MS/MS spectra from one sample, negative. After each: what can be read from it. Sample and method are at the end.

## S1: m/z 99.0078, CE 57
{"mzs": [55.0178, 71.0125, 77.9989, 99.0079], "intensities": [136, 136, 96, 999], "label": ["C3H3O-", "C3H3O2-", "", "precursor"]}
-> C4H3O3-; most likely C4H4O3 as [M-H]-. No structure assigned. A better scan would help confirm this. Retention 57 s.
Possible structures for C4H4O3 [M-H]- (probability): 19% Succinic anhydride, O=C1CCC(=O)O1; 81% something else

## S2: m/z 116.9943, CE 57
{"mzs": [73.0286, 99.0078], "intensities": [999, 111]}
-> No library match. Formula: undetermined. The spectrum may be mixed. Retention 58 s.

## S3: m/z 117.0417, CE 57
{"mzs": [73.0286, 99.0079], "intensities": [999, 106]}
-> Best ion formula, uncertain: C2H5N4O2-. A better scan would help confirm this. The spectrum may be mixed. Retention 57 s.
Possible structures for C2H6N4O2 [M-H]- (probability): 18% Biurea, NC(=O)NNC(N)=O; 82% something else

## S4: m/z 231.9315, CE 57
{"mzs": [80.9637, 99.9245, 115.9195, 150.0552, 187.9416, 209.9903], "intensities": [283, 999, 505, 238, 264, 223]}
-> Likely inorganic or metal-containing ion. Retention 60 s.

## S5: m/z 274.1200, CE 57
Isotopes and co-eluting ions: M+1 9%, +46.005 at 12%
{"mzs": [95.8660, 124.0272, 150.1841, 156.0439, 203.0820, 215.0829, 249.8601, 266.3165, 274.1195], "intensities": [140, 506, 133, 147, 448, 205, 153, 134, 999], "label": ["", "C5H4N2O2-•", "", "C10H6NO-", "C11H11N2O2-", "", "", "", "precursor"]}
-> [M-H]- of C14H17N3O3; a weak lead is Cyclo(S-Phe-S-Gln), NC(=O)CCC1NC(=O)C(Cc2ccccc2)NC1=O or something close to it. A better scan would help confirm this. Retention 68 s.
Possible structures for C14H17N3O3 [M-H]- (probability): 66% Cyclo(S-Phe-S-Gln), NC(=O)CCC1NC(=O)C(Cc2ccccc2)NC1=O; 34% something else

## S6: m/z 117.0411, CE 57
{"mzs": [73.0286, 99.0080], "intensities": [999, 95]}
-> Best ion formula, uncertain: C2H5N4O2-. The spectrum may be mixed. Retention 67 s.
Possible structures for C2H6N4O2 [M-H]- (probability): 11% Biurea, NC(=O)NNC(N)=O; 89% something else

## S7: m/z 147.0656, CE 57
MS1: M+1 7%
{"mzs": [57.0337, 59.0128, 60.0431, 68.9946, 71.0495, 73.0284, 85.0285, 87.9246, 101.0234, 102.9479, 103.0393, 123.9457, 147.0657], "intensities": [118, 277, 69, 148, 396, 94, 813, 177, 358, 316, 246, 155, 999], "label": ["C3H5O-", "C2H3O2-", "", "", "C4H7O-", "C3H5O2-", "C4H5O2-", "", "C4H5O3-", "", "C4H7O3-", "", "precursor"]}
-> Best ion formula, uncertain: C6H11O4-. Retention 69 s.

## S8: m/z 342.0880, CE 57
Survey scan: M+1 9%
{"mzs": [94.0112, 107.0352, 129.1025, 134.0465, 256.7704], "intensities": [96, 143, 112, 999, 113], "label": ["", "", "C6H13N2O-", "C5H4N5-", ""]}
-> Best ion formula, uncertain: C12H16N5O5S-. Retention 49 s.

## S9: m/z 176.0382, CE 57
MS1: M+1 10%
{"mzs": [84.0445, 98.0240, 104.9413, 128.0345, 129.0830, 144.0731, 176.0384], "intensities": [468, 999, 143, 870, 141, 132, 638], "label": ["C4H6NO-", "C4H4NO2-", "", "C5H6NO3-", "", "", "precursor"]}
-> [M-H]- of C6H11NO3S, probably N-formyl-l-methionine, CSCCC(NC=O)C(=O)O. Retention 64 s.
Possible structures for C6H11NO3S [M-H]- (probability): 73% N-formyl-l-methionine, CSCCC(NC=O)C(=O)O; 27% something else

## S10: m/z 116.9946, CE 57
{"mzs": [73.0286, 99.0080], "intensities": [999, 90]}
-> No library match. Formula: undetermined. The spectrum may be mixed. Retention 67 s.

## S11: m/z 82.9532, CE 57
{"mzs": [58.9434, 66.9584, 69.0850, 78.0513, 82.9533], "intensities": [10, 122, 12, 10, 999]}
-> Likely inorganic or metal-containing ion. Retention 64 s.

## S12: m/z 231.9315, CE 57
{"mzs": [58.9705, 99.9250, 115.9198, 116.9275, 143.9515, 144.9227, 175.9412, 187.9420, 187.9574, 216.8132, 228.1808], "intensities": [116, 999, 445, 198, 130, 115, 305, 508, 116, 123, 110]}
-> Likely inorganic or metal-containing ion. Retention 52 s.

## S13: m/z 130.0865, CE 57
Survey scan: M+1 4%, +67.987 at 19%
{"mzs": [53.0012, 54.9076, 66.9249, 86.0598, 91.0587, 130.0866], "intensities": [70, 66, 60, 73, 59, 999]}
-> Composition C6H12NO2-; not identified further. A better scan would help confirm this. Retention 53 s.

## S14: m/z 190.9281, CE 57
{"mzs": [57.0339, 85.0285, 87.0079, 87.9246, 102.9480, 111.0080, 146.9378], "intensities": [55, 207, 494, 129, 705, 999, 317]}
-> Likely inorganic or metal-containing ion. The spectrum may be mixed. Retention 67 s.

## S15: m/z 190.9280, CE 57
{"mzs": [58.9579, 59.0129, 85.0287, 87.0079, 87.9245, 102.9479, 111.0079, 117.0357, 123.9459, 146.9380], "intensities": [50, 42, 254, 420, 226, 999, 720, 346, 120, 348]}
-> Likely inorganic or metal-containing ion. The spectrum may be mixed. Retention 54 s.

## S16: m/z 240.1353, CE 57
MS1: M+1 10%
{"mzs": [50.9901, 58.0286, 79.9099, 124.0269, 134.9366, 140.0698, 153.1025, 155.0812, 167.0835, 169.0978, 181.0979, 197.1290, 240.1353], "intensities": [61, 130, 55, 244, 67, 70, 102, 142, 70, 575, 488, 127, 999], "label": ["", "C2H4NO-", "", "C5H4N2O2-•", "", "C7H10NO2-", "C8H13N2O-", "C7H11N2O2-", "", "C8H13N2O2-", "C9H13N2O2-", "C10H17N2O2-", "precursor"]}
-> [M-H]- of C11H19N3O3; a weak lead is CC(C)CC1NC(=O)C(CCC(N)=O)NC1=O or something close to it. Retention 58 s.
Possible structures for C11H19N3O3 [M-H]- (probability): 51% CC(C)CC1NC(=O)C(CCC(N)=O)NC1=O; 3% 3-(5-butan-2-yl-3,6-dioxopiperazin-2-yl)propanamide, CCC(C)C1NC(=O)C(CCC(N)=O)NC1=O (in silico); 46% something else

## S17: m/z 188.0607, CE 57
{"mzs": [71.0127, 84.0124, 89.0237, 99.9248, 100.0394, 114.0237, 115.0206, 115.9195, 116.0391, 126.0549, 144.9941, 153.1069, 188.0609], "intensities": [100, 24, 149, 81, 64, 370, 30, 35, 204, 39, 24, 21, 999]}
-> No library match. Formula: undetermined. Retention 60 s.

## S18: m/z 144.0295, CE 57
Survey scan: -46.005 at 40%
{"mzs": [50.0738, 100.0393], "intensities": [546, 999], "label": ["", "C4H6NO2-"]}
-> Composition C5H6NO4-; not identified further. A better scan would help confirm this. Retention 59 s.

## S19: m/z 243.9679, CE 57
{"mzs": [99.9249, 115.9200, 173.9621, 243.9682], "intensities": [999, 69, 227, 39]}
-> Likely inorganic or metal-containing ion. Retention 60 s.

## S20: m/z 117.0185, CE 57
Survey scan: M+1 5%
{"mzs": [61.9822, 73.0285, 83.9377, 96.0147, 99.0079, 99.9249, 117.0184], "intensities": [36, 999, 33, 37, 75, 717, 186], "label": ["", "C3H5O2-", "", "", "C4H3O3-", "", "precursor"]}
-> [M-H]- of C4H6O4, probably Succinic acid, O=C(O)CCC(=O)O. Retention 55 s.
Possible structures for C4H6O4 [M-H]- (probability): 75% Succinic acid, O=C(O)CCC(=O)O; 25% something else

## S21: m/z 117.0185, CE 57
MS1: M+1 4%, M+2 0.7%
{"mzs": [73.0286, 99.0075, 99.9247, 117.0189], "intensities": [999, 81, 60, 147], "label": ["C3H5O2-", "C4H3O3-", "", "precursor"]}
-> [M-H]- of C4H6O4, probably Succinic acid, O=C(O)CCC(=O)O. Retention 68 s.
Possible structures for C4H6O4 [M-H]- (probability): 72% Succinic acid, O=C(O)CCC(=O)O; 28% something else

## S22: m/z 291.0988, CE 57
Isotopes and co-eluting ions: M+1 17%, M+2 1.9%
{"mzs": [79.9562, 88.0394, 114.0552, 116.0499, 130.0654, 131.0371, 132.0447, 132.0815, 175.0871, 185.1090, 203.1186, 204.7922, 247.1087, 291.0989], "intensities": [39, 231, 49, 99, 86, 190, 64, 71, 58, 70, 388, 32, 636, 999], "label": ["", "C3H6NO2-", "C5H8NO2-", "C8H6N-", "C9H8N-", "C8H5NO-•", "C8H6NO-", "C9H10N-", "C10H11N2O-", "", "C12H15N2O-", "", "C13H15N2O3-", "precursor"]}
-> Best ion formula, uncertain: C14H15N2O5-. Retention 53 s.

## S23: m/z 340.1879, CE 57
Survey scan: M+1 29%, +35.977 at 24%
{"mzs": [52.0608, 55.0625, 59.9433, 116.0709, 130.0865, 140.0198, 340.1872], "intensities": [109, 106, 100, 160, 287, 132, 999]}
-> Composition C16H26N3O5-; not identified further. A better scan would help confirm this. Retention 66 s.

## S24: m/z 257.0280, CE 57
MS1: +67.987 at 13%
{"mzs": [73.0286, 99.0079, 117.0185, 257.0281], "intensities": [352, 72, 999, 81], "label": ["C3H5O2-", "C4H3O3-", "C4H5O4-", "precursor"]}
-> Best ion formula, uncertain: C10H9O8-. A better scan would help confirm this. Retention 63 s.

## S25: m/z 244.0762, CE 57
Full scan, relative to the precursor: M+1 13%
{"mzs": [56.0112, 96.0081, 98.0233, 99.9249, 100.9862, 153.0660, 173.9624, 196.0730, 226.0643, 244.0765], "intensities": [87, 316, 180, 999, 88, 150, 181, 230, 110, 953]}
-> C9H14N3O3S-; most likely C9H15N3O3S as [M-H]-. No structure assigned. Retention 68 s.

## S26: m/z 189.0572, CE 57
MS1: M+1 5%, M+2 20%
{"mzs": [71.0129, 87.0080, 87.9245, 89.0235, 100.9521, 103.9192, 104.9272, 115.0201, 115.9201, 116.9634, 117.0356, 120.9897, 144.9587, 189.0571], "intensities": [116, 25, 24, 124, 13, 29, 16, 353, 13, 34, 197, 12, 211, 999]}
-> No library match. Formula: undetermined. Retention 55 s.

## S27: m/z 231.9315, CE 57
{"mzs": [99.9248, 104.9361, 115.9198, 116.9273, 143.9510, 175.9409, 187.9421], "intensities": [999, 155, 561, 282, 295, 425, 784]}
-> Likely inorganic or metal-containing ion. Retention 65 s.

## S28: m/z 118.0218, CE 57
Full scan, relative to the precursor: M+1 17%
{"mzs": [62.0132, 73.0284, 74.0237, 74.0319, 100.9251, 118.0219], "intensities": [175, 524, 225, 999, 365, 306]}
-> Best ion formula, uncertain: C4H5O4-. What was isolated is the M+1 isotope of that ion. Retention 69 s.

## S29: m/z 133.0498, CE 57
{"mzs": [51.0132, 57.0639, 71.8776, 75.0077, 85.0287, 87.0442, 133.0505], "intensities": [189, 222, 197, 221, 264, 999, 564], "label": ["", "", "", "C2H3O3-", "C4H5O2-", "C4H7O2-", "precursor"]}
-> Best ion formula, uncertain: C5H9O4-. Retention 63 s.

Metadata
Mass spectrometer: Thermo Q Exactive HF hybrid Orbitrap
Sample: run type: pooled QC; sample source: bacterial growth media; factor: Pool; chromatography: HILIC; ACQUITY UPLC BEH Amide (150 x 2.1mm,1.7um)
Study: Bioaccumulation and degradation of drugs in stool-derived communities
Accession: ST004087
